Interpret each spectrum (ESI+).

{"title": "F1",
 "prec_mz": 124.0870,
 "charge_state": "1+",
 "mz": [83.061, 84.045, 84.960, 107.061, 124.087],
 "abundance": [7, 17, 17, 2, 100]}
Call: Tentative composition C6H10N3+. RT 4.6 min.

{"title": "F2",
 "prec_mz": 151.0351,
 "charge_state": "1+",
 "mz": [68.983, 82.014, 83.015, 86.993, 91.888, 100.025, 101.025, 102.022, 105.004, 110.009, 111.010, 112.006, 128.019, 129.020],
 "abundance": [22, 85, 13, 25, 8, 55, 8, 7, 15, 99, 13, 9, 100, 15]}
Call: Probably not a sample metabolite as such: magnesium adduct ion, MgC5H7N2O2+. RT 4.6 min.

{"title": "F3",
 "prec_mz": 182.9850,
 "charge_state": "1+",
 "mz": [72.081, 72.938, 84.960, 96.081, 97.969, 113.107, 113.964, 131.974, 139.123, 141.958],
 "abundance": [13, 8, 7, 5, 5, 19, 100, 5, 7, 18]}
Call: Reads as inorganic or metal-containing ion. RT 4.6 min.

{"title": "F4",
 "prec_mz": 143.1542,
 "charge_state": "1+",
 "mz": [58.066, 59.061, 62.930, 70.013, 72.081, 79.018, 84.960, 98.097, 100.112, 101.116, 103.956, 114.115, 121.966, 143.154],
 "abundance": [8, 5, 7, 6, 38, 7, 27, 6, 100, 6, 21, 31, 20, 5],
 "annotation": ["C3H8N+ loss of C5H11N", "C2H7N2+ loss of C6H12", "", "", "C4H10N+ loss of C4H9N", "", "", "C6H12N+ loss of C2H7N", "C6H14N+ loss of C2H5N", "", "", "", "", "C8H19N2+ (precursor)"]}
Call: Likely formula C8H18N2 ([M+H]+, ion C8H19N2+). RT 4.6 min.

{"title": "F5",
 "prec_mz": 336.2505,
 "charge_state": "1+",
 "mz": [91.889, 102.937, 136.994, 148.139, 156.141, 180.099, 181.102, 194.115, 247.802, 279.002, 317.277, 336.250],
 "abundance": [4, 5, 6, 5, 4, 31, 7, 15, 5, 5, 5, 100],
 "annotation": ["", "", "", "", "", "C8H15NNaO2+", "", "C9H17NNaO2+", "", "", "", "C18H35NNaO3+ (precursor)"]}
Call: Tentative composition C18H35NNaO3+. This scan alone may not settle the call. RT 4.7 min.
Chance of each structure for C18H35NO3 [M+Na]+: N-palmitoylglycine, CCCCCCCCCCCCCCCC(=O)NCC(=O)O 0.33; 9-(nonanoylamino)nonanoic Acid, CCCCCCCCC(=O)NCCCCCCCCC(=O)O 0.04; something else 0.63

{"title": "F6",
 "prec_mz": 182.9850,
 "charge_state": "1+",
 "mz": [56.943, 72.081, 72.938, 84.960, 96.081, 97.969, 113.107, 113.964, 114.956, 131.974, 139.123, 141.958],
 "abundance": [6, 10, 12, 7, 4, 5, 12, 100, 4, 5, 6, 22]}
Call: Reads as inorganic or metal-containing ion. RT 5.0 min.

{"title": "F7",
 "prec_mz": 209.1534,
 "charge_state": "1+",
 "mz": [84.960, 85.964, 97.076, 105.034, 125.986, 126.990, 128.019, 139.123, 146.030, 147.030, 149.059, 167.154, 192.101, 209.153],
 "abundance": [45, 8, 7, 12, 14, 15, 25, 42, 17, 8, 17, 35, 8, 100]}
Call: Composition C13H21O2+; not identified further. This scan alone may not settle the call. Much of the strong signal is not assigned to this ion. RT 5.0 min.

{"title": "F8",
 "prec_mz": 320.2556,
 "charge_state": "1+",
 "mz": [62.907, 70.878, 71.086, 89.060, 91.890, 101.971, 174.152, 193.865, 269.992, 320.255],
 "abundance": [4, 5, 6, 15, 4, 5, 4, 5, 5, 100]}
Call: Tentative composition C18H35NNaO2+. This ion alone may not settle the call. RT 5.1 min.

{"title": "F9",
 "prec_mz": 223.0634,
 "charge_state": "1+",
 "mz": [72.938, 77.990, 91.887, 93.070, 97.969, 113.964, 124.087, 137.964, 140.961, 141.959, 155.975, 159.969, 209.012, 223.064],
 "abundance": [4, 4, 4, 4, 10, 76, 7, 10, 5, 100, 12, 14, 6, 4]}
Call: Reads as inorganic or metal-containing ion. RT 5.1 min.

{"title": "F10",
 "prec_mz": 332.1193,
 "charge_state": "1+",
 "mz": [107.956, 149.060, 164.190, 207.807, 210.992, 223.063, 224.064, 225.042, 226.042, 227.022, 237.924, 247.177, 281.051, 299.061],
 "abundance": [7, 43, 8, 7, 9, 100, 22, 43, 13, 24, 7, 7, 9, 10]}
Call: Reads as siloxane background ion. RT 5.1 min.

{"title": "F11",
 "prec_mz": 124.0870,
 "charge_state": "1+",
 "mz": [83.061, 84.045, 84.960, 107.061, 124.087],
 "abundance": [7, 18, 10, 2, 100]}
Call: Tentative composition C6H10N3+. RT 5.1 min.

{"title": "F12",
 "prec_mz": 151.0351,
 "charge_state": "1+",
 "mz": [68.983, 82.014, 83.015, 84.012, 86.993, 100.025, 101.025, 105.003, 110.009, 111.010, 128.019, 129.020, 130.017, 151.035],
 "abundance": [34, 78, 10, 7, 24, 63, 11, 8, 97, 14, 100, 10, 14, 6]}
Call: Probably not a sample metabolite as such: magnesium adduct ion, MgC5H7N2O2+. RT 5.2 min.

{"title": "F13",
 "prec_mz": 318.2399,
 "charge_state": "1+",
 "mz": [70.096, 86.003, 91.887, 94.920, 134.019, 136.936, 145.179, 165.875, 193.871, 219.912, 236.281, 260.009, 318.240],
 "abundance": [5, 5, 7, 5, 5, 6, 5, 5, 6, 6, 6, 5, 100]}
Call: Composition C18H33NNaO2+; not identified further. This ion alone may not settle the call. RT 5.3 min.

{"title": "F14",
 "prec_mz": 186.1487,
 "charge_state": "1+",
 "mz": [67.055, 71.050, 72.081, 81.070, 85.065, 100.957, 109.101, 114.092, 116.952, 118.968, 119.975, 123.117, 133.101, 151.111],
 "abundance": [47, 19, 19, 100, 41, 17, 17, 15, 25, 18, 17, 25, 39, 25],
 "annotation": ["C5H7+", "C4H7O+", "", "C6H9+", "C5H9O+", "", "C8H13+ loss of C2H7NO2", "", "", "", "", "C9H15+ loss of CH5NO2", "C10H13+ loss of 2 H2O + NH3", "C10H15O+ loss of H2O + NH3"]}
Call: Likely formula C10H16O2 ([M+NH4]+, ion C10H20NO2+). RT 5.3 min.

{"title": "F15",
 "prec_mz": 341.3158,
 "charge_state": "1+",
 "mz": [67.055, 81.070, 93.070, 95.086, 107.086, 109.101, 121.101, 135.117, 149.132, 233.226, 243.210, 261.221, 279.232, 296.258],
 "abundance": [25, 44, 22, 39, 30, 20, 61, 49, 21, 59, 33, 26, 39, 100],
 "annotation": ["C5H7+", "C6H9+", "C7H9+", "C7H11+", "C8H11+", "C8H13+", "C9H13+", "C10H15+", "C11H17+", "C17H29+", "", "", "", "C18H34NO2+ loss of C2H7N"]}
Call: Tentative composition C20H41N2O2+. This scan alone may not settle the call. RT 5.5 min.
Chance of each structure for C20H40N2O2 [M+H]+: CC(C)CCC(CC(=O)NCCCN(C)C)C1CCOC(C)(C)C1 0.20; something else 0.80

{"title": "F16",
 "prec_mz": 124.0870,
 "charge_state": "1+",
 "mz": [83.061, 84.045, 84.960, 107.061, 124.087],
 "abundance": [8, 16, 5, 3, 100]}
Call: Tentative composition C6H10N3+. RT 5.6 min.

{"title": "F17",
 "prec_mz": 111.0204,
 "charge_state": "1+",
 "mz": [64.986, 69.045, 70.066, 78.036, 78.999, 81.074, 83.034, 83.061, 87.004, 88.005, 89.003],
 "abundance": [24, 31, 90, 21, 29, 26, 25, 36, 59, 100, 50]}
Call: No confident formula. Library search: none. RT 5.7 min.

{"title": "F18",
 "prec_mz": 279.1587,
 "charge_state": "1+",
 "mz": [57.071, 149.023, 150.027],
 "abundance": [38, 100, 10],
 "annotation": ["C4H9+", "C8H5O3+", ""]}
Call: Tentatively Dibutyl phthalate, CCCCOC(=O)c1ccccc1C(=O)OCCCC or a related isomer (C16H22O4, [M+H]+). Likely class: Benzene and substituted derivatives. RT 5.7 min.
Chance of each structure for C16H22O4 [M+H]+: Dibutyl phthalate, CCCCOC(=O)c1ccccc1C(=O)OCCCC 0.55; Diisobutyl phthalate, CC(C)COC(=O)c1ccccc1C(=O)OCC(C)C 0.11; something else 0.34

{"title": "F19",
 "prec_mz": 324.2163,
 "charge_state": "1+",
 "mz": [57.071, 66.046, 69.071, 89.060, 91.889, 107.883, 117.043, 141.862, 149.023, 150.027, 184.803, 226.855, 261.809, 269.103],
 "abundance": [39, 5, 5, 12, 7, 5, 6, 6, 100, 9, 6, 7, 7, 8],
 "annotation": ["C4H9+", "", "C5H9+", "", "", "", "", "", "C8H5O3+", "", "", "", "", ""]}
Call: Composition C18H30NO4+; not identified further. Likely class: Benzene and substituted derivatives. This scan alone may not settle the call. RT 5.8 min.
Chance of each structure for C18H26O4 [M+NH4]+: Dipentyl phthalate, CCCCCOC(=O)c1ccccc1C(=O)OCCCCC 0.25; Decyl hydrogen phthalate, CCCCCCCCCCOC(=O)c1ccccc1C(=O)O 0.03; something else 0.72

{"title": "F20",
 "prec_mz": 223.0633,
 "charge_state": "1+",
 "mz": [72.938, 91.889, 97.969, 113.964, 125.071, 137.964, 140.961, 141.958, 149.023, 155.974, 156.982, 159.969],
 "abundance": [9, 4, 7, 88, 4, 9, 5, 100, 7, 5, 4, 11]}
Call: Reads as inorganic or metal-containing ion. RT 5.8 min.

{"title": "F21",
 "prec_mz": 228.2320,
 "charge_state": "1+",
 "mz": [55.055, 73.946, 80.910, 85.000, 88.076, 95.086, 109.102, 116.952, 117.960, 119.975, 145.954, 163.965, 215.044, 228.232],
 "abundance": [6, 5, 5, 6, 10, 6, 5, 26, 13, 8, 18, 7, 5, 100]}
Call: Composition C14H30NO+; not identified further. This scan alone may not settle the call. RT 5.8 min.

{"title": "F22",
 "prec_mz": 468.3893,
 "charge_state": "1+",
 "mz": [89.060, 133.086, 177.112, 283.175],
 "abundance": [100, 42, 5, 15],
 "annotation": ["", "", "", "C12H27O7+"]}
Call: Likely formula C24H50O7 ([M+NH4]+, ion C24H54NO7+). Likely class: Organooxygen compounds. RT 5.9 min.
Chance of each structure for C24H50O7 [M+NH4]+: Hexaethylene glycol monododecyl ether, CCCCCCCCCCCCOCCOCCOCCOCCOCCOCCO 0.15; CCCCCCCCCCC(C)OCCOCCOCCOCCOCCOCCO (in silico) 0.05; CCCCCCCC(CCCC)OCCOCCOCCOCCOCCOCCO 0.04; something else 0.76

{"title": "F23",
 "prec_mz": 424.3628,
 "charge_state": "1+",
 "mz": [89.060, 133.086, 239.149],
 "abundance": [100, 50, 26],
 "annotation": ["", "", "C10H23O6+"]}
Call: [M+NH4]+ of C22H46O6; probably Laureth-5, CCCCCCCCCCCCOCCOCCOCCOCCOCCO or a near isomer. Likely class: Organooxygen compounds. RT 5.9 min.
Chance of each structure for C22H46O6 [M+NH4]+: Laureth-5, CCCCCCCCCCCCOCCOCCOCCOCCOCCO 0.48; CCCCCCCCCCC(C)OCCOCCOCCOCCOCCO 0.17; CCCCCCCCCC(CC)OCCOCCOCCOCCOCCO 0.09; CCCCCCCC(CCCC)OCCOCCOCCOCCOCCO 0.04; something else 0.22

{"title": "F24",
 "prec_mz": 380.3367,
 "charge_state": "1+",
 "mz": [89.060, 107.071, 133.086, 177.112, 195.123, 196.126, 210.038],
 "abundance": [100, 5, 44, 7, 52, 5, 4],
 "annotation": ["", "C4H11O3+", "", "", "C8H19O5+", "", ""]}
Call: Tentatively 3,6,9,12-Tetraoxatetracosan-1-ol, CCCCCCCCCCCCOCCOCCOCCOCCO or a related isomer (C20H42O5, [M+NH4]+). Likely class: Organooxygen compounds. RT 5.9 min.
Chance of each structure for C20H42O5 [M+NH4]+: 3,6,9,12-Tetraoxatetracosan-1-ol, CCCCCCCCCCCCOCCOCCOCCOCCO 0.68; 2-[2-[2-(2-dodecan-2-yloxyethoxy)ethoxy]ethoxy]ethanol, CCCCCCCCCCC(C)OCCOCCOCCOCCO 0.09; 2-[2-[2-(2-dodecan-3-yloxyethoxy)ethoxy]ethoxy]ethanol, CCCCCCCCCC(CC)OCCOCCOCCOCCO 0.06; something else 0.17

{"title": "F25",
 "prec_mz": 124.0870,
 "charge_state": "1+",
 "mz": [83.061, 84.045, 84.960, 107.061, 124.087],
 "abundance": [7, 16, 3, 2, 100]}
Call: Tentative composition C6H10N3+. RT 6.0 min.

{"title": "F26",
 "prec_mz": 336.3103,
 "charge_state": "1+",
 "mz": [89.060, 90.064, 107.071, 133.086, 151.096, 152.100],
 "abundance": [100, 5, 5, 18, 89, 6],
 "annotation": ["", "", "C4H11O3+", "", "C6H15O4+", ""]}
Call: Tentatively Triethylene Glycol Monododecyl Ether, CCCCCCCCCCCCOCCOCCOCCO or a related isomer (C18H38O4, [M+NH4]+). Likely class: Organooxygen compounds. RT 6.0 min.
Chance of each structure for C18H38O4 [M+NH4]+: Triethylene Glycol Monododecyl Ether, CCCCCCCCCCCCOCCOCCOCCO 0.70; 2-[2-[2-(10-methylundecoxy)ethoxy]ethoxy]ethanol, CC(C)CCCCCCCCCOCCOCCOCCO 0.06; 2-[2-[2-(3-methylundecoxy)ethoxy]ethoxy]ethanol, CCCCCCCCC(C)CCOCCOCCOCCO 0.05; 2-[2-[2-(9-methylundecoxy)ethoxy]ethoxy]ethanol, CCC(C)CCCCCCCCOCCOCCOCCO 0.04; 2-[2-[2-(5-methylundecoxy)ethoxy]ethoxy]ethanol, CCCCCCC(C)CCCCOCCOCCOCCO 0.03; something else 0.12

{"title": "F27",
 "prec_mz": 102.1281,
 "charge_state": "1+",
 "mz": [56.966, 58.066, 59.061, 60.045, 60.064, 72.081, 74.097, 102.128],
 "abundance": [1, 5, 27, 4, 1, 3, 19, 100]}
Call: Composition C6H16N+; not identified further. RT 6.0 min.

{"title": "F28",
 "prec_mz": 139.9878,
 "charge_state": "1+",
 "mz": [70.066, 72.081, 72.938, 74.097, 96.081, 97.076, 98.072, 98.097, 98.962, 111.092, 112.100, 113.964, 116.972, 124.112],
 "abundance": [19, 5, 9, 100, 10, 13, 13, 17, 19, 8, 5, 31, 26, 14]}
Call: Reads as inorganic or metal-containing ion. This scan alone may not settle the call. RT 6.0 min.

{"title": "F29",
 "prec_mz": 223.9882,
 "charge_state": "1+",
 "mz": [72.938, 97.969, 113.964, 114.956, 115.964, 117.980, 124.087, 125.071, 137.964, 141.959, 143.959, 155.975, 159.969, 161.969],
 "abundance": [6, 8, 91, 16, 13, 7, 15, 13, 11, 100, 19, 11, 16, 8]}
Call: Reads as inorganic or metal-containing ion. RT 6.0 min.

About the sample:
Acquired on: Q Exactive
Study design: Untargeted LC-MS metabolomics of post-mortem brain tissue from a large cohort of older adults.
Run type: blank
Study: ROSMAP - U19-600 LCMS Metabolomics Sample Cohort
Tags: brain
Repository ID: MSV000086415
